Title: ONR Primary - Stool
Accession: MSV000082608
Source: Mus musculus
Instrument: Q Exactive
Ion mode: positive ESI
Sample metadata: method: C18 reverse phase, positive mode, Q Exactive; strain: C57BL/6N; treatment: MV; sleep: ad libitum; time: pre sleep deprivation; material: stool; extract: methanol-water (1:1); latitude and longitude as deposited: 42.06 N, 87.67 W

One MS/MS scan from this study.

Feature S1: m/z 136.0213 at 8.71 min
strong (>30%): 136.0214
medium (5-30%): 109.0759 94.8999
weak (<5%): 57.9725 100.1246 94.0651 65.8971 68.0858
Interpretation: Not annotated.
